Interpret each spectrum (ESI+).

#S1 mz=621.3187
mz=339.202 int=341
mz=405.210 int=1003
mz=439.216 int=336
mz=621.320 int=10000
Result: C27H46N6NaO9+; most likely C27H46N6O9 as [M+Na]+. No structure assigned. Class: Macrolactams. This scan alone may not settle the call. (p = 0.76). Retention 338 s.
Chance of each structure for C27H46N6O9 [M+Na]+: O=C1C=CC(=O)N(O)CCCCCNC(=O)CCC(=O)N(O)CCCCCNC(=O)CCC(=O)N(O)CCCCCN1 (in silico) (13%) | something else (87%)

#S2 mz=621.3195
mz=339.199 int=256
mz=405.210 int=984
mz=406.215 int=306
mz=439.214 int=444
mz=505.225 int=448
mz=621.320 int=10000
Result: C27H46N6NaO9+; most likely C27H46N6O9 as [M+Na]+. No structure assigned. Class: Macrolactams. This scan alone may not settle the call. (p = 0.76). Retention 340 s.
Chance of each structure for C27H46N6O9 [M+Na]+: O=C1C=CC(=O)N(O)CCCCCNC(=O)CCC(=O)N(O)CCCCCNC(=O)CCC(=O)N(O)CCCCCN1 (in silico) (13%) | something else (87%)

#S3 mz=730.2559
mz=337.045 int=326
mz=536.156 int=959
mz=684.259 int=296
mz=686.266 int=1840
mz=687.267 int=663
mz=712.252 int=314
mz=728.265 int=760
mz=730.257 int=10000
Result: Mass differences fit H2O to 712.252, CO2 to 686.266, CH2O2 to 684.259. Retention 391 s.

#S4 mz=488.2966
mz=395.253 int=98 C24H36NaO3+ loss of C2H7NO3
mz=413.265 int=1042 C24H38NaO4+ loss of C2H5NO2
mz=414.269 int=331
mz=452.276 int=65
mz=470.287 int=1069 C26H41NNaO5+ loss of H2O
mz=471.290 int=387
mz=472.290 int=62
mz=488.297 int=10000 C26H43NNaO6+ (precursor)
Result: [M+Na]+ of C26H43NO6; probably glycocholic acid, CC(CCC(=O)NCC(=O)O)C1CCC2C3C(O)CC4CC(O)CCC4(C)C3CC(O)C12C or a near isomer. Class: Steroids and steroid derivatives. (p = 0.81). Retention 590 s.
Chance of each structure for C26H43NO6 [M+Na]+: glycocholic acid, CC(CCC(=O)NCC(=O)O)C1CCC2C3C(O)CC4CC(O)CCC4(C)C3CC(O)C12C (39%) | CC(CCC(=O)NCC(=O)O)C1CCC2C3CC(O)C4CC(O)CCC4(C)C3CC(O)C12C (11%) | CC(CCC(=O)NCC(=O)O)C1CCC2C3(O)CCC4CC(O)CCC4(C)C3CC(O)C12C (5%) | something else (45%)

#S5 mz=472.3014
mz=397.274 int=726
mz=453.258 int=771
mz=454.291 int=1287 C26H41NNaO4+ loss of H2O
mz=455.294 int=405
mz=470.286 int=300
mz=472.302 int=10000 C26H43NNaO5+ (precursor)
Result: [M+Na]+ of C26H43NO5; probably Glycoursodeoxycholic acid, CC(CCC(=O)NCC(=O)O)C1CCC2C3C(O)CC4CC(O)CCC4(C)C3CCC12C or a near isomer. Class: Steroids and steroid derivatives. (p = 0.73). Retention 633 s.
Chance of each structure for C26H43NO5 [M+Na]+: glycodeoxycholic acid, CC(CCC(=O)NCC(=O)O)C1CCC2C3CCC4CC(O)CCC4(C)C3CC(O)C12C (30%) | Glycohyodeoxycholic acid, CC(CCC(=O)NCC(=O)O)C1CCC2C3CC(O)C4CC(O)CCC4(C)C3CCC12C (9%) | Glycoursodeoxycholic acid, CC(CCC(=O)NCC(=O)O)C1CCC2C3C(O)CC4CC(O)CCC4(C)C3CCC12C (6%) | something else (55%)

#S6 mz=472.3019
mz=397.271 int=1471 C24H38NaO3+ loss of C2H5NO2
mz=398.274 int=439
mz=399.275 int=81
mz=454.291 int=1215 C26H41NNaO4+ loss of H2O
mz=455.294 int=321
mz=456.300 int=106
mz=472.303 int=10000 C26H43NNaO5+ (precursor)
Result: Tentatively glycodeoxycholic acid, CC(CCC(=O)NCC(=O)O)C1CCC2C3CCC4CC(O)CCC4(C)C3CC(O)C12C (C26H43NO5, [M+Na]+). Class: Steroids and steroid derivatives. (p = 0.68). Retention 645 s.
Chance of each structure for C26H43NO5 [M+Na]+: glycodeoxycholic acid, CC(CCC(=O)NCC(=O)O)C1CCC2C3CCC4CC(O)CCC4(C)C3CC(O)C12C (68%) | Glycoursodeoxycholic acid, CC(CCC(=O)NCC(=O)O)C1CCC2C3C(O)CC4CC(O)CCC4(C)C3CCC12C (4%) | Glycohyodeoxycholic acid, CC(CCC(=O)NCC(=O)O)C1CCC2C3CC(O)C4CC(O)CCC4(C)C3CCC12C (4%) | something else (24%)

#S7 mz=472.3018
mz=397.270 int=2112 C24H38NaO3+ loss of C2H5NO2
mz=398.272 int=600
mz=454.293 int=1544 C26H41NNaO4+ loss of H2O
mz=455.295 int=394
mz=472.302 int=10000 C26H43NNaO5+ (precursor)
Result: Tentatively glycodeoxycholic acid, CC(CCC(=O)NCC(=O)O)C1CCC2C3CCC4CC(O)CCC4(C)C3CC(O)C12C (C26H43NO5, [M+Na]+). Class: Steroids and steroid derivatives. (p = 0.68). Retention 651 s.
Chance of each structure for C26H43NO5 [M+Na]+: glycodeoxycholic acid, CC(CCC(=O)NCC(=O)O)C1CCC2C3CCC4CC(O)CCC4(C)C3CC(O)C12C (68%) | Glycoursodeoxycholic acid, CC(CCC(=O)NCC(=O)O)C1CCC2C3C(O)CC4CC(O)CCC4(C)C3CCC12C (4%) | Glycohyodeoxycholic acid, CC(CCC(=O)NCC(=O)O)C1CCC2C3CC(O)C4CC(O)CCC4(C)C3CCC12C (4%) | something else (24%)

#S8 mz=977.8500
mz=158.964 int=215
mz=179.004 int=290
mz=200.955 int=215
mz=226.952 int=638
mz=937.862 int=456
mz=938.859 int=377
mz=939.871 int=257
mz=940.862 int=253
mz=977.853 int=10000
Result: Likely siloxane background ion. This scan alone may not settle the call. (p = 0.93). Retention 787 s.

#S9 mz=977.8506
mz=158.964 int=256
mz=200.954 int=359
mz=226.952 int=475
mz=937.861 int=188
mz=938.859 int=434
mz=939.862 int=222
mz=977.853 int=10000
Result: Likely siloxane background ion. This scan alone may not settle the call. (p = 0.93). Retention 791 s.

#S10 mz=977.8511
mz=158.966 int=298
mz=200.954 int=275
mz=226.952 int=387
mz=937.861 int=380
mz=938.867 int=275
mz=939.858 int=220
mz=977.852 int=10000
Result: Likely siloxane background ion. This scan alone may not settle the call. (p = 0.93). Retention 796 s.

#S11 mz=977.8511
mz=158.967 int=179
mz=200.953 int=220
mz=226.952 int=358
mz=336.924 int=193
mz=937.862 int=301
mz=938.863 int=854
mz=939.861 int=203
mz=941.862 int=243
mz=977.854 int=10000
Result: Likely siloxane background ion. This scan alone may not settle the call. (p = 0.93). Retention 801 s.

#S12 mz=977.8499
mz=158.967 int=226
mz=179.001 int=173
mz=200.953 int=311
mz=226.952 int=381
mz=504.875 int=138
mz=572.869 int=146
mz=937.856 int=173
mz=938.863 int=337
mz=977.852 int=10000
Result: Likely siloxane background ion. This scan alone may not settle the call. (p = 0.93). Retention 807 s.

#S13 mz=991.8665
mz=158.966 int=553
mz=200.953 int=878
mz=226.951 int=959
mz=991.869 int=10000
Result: Likely siloxane background ion. This scan alone may not settle the call. (p = 0.93). Retention 826 s.

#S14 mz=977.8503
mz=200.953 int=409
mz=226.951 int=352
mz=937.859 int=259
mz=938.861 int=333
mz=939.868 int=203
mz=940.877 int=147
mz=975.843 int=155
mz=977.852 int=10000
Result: Likely siloxane background ion. This scan alone may not settle the call. (p = 0.93). Retention 830 s.

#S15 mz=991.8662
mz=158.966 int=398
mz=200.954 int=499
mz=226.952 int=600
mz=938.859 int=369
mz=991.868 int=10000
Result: Likely siloxane background ion. This scan alone may not settle the call. (p = 0.93). Retention 831 s.

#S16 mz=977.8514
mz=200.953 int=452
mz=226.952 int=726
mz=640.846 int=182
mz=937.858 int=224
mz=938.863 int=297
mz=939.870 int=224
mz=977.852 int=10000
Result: Likely siloxane background ion. This scan alone may not settle the call. (p = 0.93). Retention 836 s.

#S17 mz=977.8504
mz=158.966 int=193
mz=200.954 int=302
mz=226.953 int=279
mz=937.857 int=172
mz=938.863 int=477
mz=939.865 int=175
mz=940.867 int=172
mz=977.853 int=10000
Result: Likely siloxane background ion. This scan alone may not settle the call. (p = 0.93). Retention 847 s.

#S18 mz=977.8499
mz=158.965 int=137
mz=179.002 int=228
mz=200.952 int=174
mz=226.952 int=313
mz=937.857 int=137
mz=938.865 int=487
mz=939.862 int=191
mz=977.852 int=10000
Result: Likely siloxane background ion. This scan alone may not settle the call. (p = 0.93). Retention 852 s.

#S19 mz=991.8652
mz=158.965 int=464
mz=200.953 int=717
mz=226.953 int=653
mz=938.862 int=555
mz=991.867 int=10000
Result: Likely siloxane background ion. This scan alone may not settle the call. (p = 0.93). Retention 853 s.

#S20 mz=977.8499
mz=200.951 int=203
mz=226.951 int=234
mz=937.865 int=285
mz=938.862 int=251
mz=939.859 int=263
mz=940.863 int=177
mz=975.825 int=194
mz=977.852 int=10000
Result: Likely siloxane background ion. This scan alone may not settle the call. (p = 0.93). Retention 857 s.

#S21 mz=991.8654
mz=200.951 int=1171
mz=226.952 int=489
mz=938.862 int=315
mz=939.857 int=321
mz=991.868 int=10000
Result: Likely siloxane background ion. This scan alone may not settle the call. (p = 0.93). Retention 858 s.

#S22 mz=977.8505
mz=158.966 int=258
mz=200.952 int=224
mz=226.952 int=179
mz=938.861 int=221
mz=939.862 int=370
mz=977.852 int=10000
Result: Likely siloxane background ion. This scan alone may not settle the call. (p = 0.93). Retention 862 s.

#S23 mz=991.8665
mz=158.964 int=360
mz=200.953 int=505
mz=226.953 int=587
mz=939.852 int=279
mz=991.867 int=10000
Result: Likely siloxane background ion. This scan alone may not settle the call. (p = 0.93). Retention 863 s.

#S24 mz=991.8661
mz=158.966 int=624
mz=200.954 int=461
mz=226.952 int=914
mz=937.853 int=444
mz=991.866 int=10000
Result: Likely siloxane background ion. This scan alone may not settle the call. (p = 0.93). Retention 874 s.

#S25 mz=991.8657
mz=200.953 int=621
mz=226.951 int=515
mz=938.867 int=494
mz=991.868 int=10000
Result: Likely siloxane background ion. This scan alone may not settle the call. (p = 0.93). Retention 888 s.

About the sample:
Organism: Streptomyces
Instrument: Bruker maXis ESI Quadrupole TOF
Material: agar culture extract
Extract: methanol, solid phase extraction
Medium: YPM agar
